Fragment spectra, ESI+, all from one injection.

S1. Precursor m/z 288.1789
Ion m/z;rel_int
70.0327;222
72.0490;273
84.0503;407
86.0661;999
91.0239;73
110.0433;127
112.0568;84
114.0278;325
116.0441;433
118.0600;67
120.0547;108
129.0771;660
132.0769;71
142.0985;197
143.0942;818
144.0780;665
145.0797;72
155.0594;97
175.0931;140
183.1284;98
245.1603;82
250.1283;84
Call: No formula scored well. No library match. Elutes at 100 s.

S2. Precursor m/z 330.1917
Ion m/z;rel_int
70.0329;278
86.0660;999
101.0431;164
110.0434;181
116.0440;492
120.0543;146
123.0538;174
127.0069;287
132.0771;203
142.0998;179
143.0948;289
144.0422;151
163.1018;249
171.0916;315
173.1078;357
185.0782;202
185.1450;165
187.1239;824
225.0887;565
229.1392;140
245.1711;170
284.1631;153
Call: By mass alone: 171.0916 C11H11N2+. No formula scored well. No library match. Elutes at 103 s.

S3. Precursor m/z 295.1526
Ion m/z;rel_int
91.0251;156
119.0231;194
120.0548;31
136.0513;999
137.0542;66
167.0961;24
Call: No formula scored well. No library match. Elutes at 104 s.

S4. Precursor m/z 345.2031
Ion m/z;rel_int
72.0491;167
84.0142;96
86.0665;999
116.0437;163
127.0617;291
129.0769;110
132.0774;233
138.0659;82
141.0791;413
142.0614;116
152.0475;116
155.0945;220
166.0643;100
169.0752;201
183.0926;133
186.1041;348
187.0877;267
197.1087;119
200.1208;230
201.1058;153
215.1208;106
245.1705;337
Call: By mass alone: 138.0659 C6H8N3O+. No formula scored well. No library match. Elutes at 109 s.

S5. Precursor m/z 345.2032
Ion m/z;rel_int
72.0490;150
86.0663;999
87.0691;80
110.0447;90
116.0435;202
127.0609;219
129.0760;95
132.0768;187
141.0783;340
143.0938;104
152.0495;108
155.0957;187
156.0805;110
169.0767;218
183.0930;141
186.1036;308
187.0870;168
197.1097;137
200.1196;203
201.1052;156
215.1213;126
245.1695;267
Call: By mass alone: 156.0805 C11H10N+. No formula scored well. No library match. Elutes at 110 s.

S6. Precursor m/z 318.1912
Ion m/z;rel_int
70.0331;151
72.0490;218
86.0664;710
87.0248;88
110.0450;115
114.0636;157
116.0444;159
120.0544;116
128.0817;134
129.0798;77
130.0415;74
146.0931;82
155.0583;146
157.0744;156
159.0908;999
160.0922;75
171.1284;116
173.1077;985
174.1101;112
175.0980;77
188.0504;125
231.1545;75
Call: By mass alone: 173.1077 C11H13N2+, 128.0817 C5H10N3O+. No formula scored well. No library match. Elutes at 111 s.

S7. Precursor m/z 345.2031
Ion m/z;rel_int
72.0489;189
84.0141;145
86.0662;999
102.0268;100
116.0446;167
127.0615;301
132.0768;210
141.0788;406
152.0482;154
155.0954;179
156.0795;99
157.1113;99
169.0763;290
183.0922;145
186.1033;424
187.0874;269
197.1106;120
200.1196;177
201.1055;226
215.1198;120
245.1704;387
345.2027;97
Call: No formula scored well. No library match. Elutes at 112 s.

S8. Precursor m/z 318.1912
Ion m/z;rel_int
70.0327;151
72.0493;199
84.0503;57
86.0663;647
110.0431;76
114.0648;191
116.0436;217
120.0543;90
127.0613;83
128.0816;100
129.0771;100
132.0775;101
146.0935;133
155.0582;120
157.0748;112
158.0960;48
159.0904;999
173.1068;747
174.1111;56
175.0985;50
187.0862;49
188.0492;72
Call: By mass alone: 173.1068 C11H13N2+, 128.0816 C5H10N3O+. No formula scored well. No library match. Elutes at 112 s.

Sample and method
Organism listed for the study: Several mushrooms species
Mass spectrometer: impact HD
Study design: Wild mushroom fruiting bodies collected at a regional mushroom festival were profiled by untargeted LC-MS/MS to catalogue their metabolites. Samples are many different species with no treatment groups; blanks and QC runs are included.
Extract: methanol
Setting: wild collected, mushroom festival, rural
Material: mushroom fruiting body tissue
Data set: Mount Pisgah Mushrooms 2019 Samples
